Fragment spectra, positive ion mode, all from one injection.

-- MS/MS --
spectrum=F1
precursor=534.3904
68.964; 575,
86.094; 1050,
98.984; 906 "H4O4P+",
104.107; 5415 "C5H14NO+",
105.109; 583,
108.090; 547,
110.111; 529,
121.105; 610,
122.967; 575,
124.895; 539,
125.000; 3267 "C2H6O4P+",
125.097; 557 "C8H13O+",
155.017; 575,
166.056; 521,
175.143; 557,
181.028; 1606,
183.981; 754,
184.073; 10000 "C5H15NO4P+",
194.994; 539,
217.150; 575,
232.016; 539,
240.103; 1194,
305.292; 565,
340.203; 547,
473.236; 906,
532.191; 656,
532.377; 2118,
534.391; 1804 "C28H57NO6P+ precursor"
ID: Likely the lipid LPC O-20:2 (C28H56NO6P, [M+H]+). Confidence 0.74. Retention 7.3 min.

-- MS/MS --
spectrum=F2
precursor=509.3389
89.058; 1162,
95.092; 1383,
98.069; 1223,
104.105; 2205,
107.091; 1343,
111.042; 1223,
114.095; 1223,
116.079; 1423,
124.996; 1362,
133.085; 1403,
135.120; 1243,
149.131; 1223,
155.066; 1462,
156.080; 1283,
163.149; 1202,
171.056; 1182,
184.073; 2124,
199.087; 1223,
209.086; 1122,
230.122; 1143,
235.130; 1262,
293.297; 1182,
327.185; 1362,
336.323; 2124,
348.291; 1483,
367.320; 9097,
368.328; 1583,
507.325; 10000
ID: Fragments with one fitting formula: 163.149 C12H19+. Retention 7.4 min.

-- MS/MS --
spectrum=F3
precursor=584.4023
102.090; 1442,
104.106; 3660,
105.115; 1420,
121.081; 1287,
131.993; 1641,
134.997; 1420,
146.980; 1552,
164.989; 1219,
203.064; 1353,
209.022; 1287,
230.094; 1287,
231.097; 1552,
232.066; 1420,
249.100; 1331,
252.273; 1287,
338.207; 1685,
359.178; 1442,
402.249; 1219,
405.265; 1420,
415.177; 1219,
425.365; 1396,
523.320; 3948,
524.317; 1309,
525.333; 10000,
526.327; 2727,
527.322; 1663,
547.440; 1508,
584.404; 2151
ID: Best ion formula, uncertain: C30H60NNaO6P+. A better scan would help confirm this. Retention 8.0 min.

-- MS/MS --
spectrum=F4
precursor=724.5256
97.065; 933 "C6H9O+",
107.093; 919,
121.104; 1003,
129.088; 933,
130.052; 989,
146.983; 947 "C4H4O4P+",
149.133; 919 "C11H17+",
161.137; 947,
164.012; 1100,
184.073; 4136 "C5H15NO4P+",
185.079; 1017,
219.220; 975,
294.322; 1797,
307.297; 1406,
319.223; 961,
337.272; 10000 "C21H37O3+",
338.274; 1421,
339.288; 2661 "C21H39O3+",
363.283; 905,
364.312; 1003,
392.290; 2256 "C20H43NO4P+",
441.283; 933,
542.494; 1282 "C36H64NO2+",
587.544; 1184 "C39H71O3+",
605.567; 961,
667.462; 1086,
669.372; 1351,
681.482; 933 "C39H70O7P+ (loss of C2H5N)"
ID: Likely the lipid PE O-36:5 (C41H74NO7P, [M+H]+). Confidence 0.74. Retention 8.3 min.

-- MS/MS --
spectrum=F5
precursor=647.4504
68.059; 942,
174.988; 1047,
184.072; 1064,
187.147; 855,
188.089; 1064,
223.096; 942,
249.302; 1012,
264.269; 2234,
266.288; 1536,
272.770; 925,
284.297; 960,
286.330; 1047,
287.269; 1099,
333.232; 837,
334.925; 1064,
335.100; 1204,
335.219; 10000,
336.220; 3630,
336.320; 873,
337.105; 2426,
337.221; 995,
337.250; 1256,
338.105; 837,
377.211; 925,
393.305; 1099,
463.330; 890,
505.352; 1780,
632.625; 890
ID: The ion is C36H64NaO8+. A better scan would help confirm this. Retention 8.7 min.

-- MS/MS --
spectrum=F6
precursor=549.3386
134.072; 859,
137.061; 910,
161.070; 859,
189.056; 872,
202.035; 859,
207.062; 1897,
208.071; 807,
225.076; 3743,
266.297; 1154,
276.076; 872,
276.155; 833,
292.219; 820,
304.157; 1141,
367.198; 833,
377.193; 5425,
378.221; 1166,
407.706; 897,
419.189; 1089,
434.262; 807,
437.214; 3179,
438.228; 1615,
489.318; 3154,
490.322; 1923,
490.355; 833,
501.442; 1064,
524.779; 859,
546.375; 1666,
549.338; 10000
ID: Losses from the precursor: C2H4O2 to 489.318. Fragments with one fitting formula: 137.061 C8H9O2+. Retention 8.9 min.

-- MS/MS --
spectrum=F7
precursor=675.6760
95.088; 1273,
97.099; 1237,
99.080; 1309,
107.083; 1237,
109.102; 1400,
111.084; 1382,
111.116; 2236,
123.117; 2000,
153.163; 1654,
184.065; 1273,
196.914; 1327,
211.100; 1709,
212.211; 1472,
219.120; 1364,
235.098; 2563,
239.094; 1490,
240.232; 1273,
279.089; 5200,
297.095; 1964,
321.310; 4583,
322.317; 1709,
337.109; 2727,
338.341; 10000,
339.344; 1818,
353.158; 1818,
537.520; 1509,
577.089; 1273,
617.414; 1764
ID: Possibly a dimer of the ion at 338.341. Fragments with one fitting formula: 153.163 C11H21+, 123.117 C9H15+, 111.116 C8H15+, 109.102 C8H13+. Retention 9.9 min.

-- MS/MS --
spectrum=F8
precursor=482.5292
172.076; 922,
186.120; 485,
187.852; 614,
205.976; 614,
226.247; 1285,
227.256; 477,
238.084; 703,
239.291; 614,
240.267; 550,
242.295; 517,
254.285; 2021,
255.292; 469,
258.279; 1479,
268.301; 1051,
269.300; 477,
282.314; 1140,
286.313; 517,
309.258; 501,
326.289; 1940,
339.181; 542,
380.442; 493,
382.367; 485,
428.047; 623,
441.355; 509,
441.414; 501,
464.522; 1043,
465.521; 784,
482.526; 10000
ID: Not annotated. Retention 10.1 min.

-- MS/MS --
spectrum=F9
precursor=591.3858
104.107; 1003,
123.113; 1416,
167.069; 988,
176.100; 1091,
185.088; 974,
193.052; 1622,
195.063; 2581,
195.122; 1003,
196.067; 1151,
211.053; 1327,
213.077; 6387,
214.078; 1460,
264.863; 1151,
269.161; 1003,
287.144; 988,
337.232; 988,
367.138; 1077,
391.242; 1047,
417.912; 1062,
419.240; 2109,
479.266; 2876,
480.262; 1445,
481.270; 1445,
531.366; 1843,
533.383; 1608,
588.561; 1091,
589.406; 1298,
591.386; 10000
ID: Losses from the precursor: C2H4O2 to 531.366. Fragments with one fitting formula: 104.107 C5H14NO+. Possible markers: 104.107 (choline). Retention 10.1 min.

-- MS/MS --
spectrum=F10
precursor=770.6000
107.926; 858,
111.117; 913 "C8H15+",
120.971; 858,
133.101; 1038 "C10H13+",
184.073; 10000 "C5H15NO4P+",
184.105; 899,
185.078; 2117,
216.120; 858,
234.893; 885,
241.962; 1010,
262.060; 858,
292.124; 913,
325.125; 927,
371.209; 996,
490.521; 1079,
503.894; 968,
574.403; 1010,
577.523; 1079,
627.303; 941,
631.523; 1093,
632.505; 872 "C35H71NO6P+",
708.504; 996,
711.566; 996 "C42H80O6P+ (loss of C2H5NO)",
729.482; 858,
767.564; 858,
768.489; 2034,
768.551; 885,
768.598; 1079
ID: Likely formula C44H84NO7P ([M+H]+, ion C44H85NO7P+). A better scan would help confirm this. Confidence 0.71. Retention 10.7 min.

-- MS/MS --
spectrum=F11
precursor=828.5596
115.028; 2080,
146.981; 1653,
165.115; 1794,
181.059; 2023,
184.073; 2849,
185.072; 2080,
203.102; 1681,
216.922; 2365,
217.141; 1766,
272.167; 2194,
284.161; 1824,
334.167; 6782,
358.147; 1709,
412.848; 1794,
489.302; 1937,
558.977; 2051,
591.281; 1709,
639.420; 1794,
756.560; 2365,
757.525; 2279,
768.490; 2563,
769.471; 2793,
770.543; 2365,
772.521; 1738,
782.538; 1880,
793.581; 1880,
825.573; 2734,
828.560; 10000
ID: No annotation. Retention 10.9 min.

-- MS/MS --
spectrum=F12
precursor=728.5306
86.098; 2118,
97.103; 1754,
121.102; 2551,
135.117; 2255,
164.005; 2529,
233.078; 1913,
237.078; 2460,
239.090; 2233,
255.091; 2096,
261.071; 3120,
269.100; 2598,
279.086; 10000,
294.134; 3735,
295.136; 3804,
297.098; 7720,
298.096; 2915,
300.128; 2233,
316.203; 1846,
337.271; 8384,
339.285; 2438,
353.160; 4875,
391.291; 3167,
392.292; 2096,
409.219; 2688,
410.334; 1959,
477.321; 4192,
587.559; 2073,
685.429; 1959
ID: Fragments with one fitting formula: 135.117 C10H15+, 121.102 C9H13+. Retention 10.9 min.

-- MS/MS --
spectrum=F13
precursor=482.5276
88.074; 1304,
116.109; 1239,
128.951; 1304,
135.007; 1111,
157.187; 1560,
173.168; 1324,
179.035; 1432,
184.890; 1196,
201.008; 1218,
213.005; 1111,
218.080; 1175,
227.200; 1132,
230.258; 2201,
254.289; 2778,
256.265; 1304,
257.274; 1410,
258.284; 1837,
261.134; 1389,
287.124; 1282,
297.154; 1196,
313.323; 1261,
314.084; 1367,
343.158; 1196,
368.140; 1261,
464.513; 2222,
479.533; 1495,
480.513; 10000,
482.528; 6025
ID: Ranked ion formulas (unconfirmed): C32H68NO+, score 0.10. Retention 12.3 min.

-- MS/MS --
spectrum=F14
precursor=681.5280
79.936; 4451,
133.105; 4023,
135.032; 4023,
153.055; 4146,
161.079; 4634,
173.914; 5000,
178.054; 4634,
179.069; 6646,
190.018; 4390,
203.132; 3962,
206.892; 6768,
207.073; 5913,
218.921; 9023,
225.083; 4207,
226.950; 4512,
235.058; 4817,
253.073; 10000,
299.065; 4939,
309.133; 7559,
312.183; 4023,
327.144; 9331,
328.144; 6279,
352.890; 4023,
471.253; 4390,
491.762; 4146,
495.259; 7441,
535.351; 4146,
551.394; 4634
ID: Best ion formula, uncertain: C40H73O8+. Another ion of the same compound would help confirm this. Some main peaks are unassigned, so the spectrum may be mixed. Retention 12.5 min.

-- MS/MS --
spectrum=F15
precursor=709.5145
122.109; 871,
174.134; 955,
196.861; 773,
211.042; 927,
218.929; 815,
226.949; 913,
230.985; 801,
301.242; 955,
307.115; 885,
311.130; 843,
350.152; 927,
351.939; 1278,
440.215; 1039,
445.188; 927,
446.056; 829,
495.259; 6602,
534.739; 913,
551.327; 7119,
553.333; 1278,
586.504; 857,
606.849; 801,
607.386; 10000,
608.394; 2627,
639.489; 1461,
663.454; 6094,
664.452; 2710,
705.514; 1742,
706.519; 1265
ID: Fragments with one fitting formula: 174.134 C6H16N5O+. Retention 12.6 min.

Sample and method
Species: Homo sapiens
Instrument: maXis
Preparation in this study: Sputum thawed, extracted with ethyl acetate/methanol or ethanol, diluted in methanol with ampicillin standard; UPLC Kinetex C18 column, 0.1% formic acid water/acetonitrile gradient, Bruker maXis impact qTOF.
Run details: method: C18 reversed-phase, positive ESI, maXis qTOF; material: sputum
Dataset: Cross Sectional CF Sputum Samples
